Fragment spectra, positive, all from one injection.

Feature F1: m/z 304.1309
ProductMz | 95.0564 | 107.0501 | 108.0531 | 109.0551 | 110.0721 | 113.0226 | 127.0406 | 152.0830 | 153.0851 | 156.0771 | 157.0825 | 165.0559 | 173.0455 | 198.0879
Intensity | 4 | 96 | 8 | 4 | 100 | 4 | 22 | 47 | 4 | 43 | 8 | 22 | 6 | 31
ann | - | C7H7O+ | - | - | C5H8N3+ | - | C6H7O3+ | C7H10N3O+ | - | C6H10N3O2+ | - | C9H9O3+ | - | C8H12N3O3+
Call: Likely formula C15H17N3O4 ([M+H]+, ion C15H18N3O4+). (p = 0.90). RT 31 s.

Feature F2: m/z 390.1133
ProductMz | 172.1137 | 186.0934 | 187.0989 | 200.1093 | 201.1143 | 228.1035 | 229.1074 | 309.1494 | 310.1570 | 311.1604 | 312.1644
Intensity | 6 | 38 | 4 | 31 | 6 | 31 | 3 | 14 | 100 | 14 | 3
ann | C12H14N+ | C12H12NO+ | - | C13H14NO+ | - | - | - | - | C18H20N3O2+ (SO3 lost) | - | -
Call: Likely formula C18H19N3O5S ([M+H]+, ion C18H20N3O5S+). Likely class: Indoles and derivatives. (p = 0.80). RT 171 s.
Structure candidates for C18H19N3O5S [M+H]+, most likely first: Cc1nccn1CC1CCc2c(c3cccc(OS(=O)(=O)O)c3n2C)C1=O (0.46); Cc1nccn1CC1CCc2c(c3ccc(OS(=O)(=O)O)cc3n2C)C1=O (0.13); none of these (0.41)

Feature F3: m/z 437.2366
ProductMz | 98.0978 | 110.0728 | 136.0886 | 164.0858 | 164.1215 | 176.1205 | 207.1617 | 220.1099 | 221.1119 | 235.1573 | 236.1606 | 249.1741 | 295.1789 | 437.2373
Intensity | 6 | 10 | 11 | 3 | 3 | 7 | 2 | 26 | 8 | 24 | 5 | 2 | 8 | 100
ann | - | - | - | - | - | - | C10H23O4+ | - | - | C11H23O5+ | - | - | C13H27O7+ | precursor
Call: [M+Na]+ of C18H38O10; best candidate, uncertain: Nonaethylene glycol, OCCOCCOCCOCCOCCOCCOCCOCCOCCO. This ion alone may not settle the call. (p = 0.55). RT 181 s.

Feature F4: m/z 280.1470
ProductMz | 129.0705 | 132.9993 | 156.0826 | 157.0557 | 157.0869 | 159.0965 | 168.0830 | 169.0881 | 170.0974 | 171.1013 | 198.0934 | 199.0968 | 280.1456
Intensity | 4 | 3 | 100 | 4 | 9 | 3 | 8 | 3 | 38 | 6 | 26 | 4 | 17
ann | - | - | C11H10N+ | - | - | - | C12H10N+ | - | C12H12N+ | - | C13H12NO+ from *CC1CCc2[nH]c3ccccc3c2C1=O | - | precursor
Call: Likely Cc1nccn1CC1CCc2[nH]c3ccccc3c2C1=O (C17H17N3O, [M+H]+). Likely class: Indoles and derivatives. (p = 0.72). RT 185 s.
Structure candidates for C17H17N3O [M+H]+, most likely first: Cc1nccn1CC1CCc2[nH]c3ccccc3c2C1=O (0.72); Cc1nccn1CC1Cc2c(c3ccccc3n2C)C1=O (0.04); none of these (0.24)

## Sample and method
Organism or sample type: Homo sapiens
MS platform: maXis
Sample: treatment: before probiotic supplement; material: urine; method: C18 RP-UHPLC, positive, Bruker maXis Impact; clinical group: pregnant
Data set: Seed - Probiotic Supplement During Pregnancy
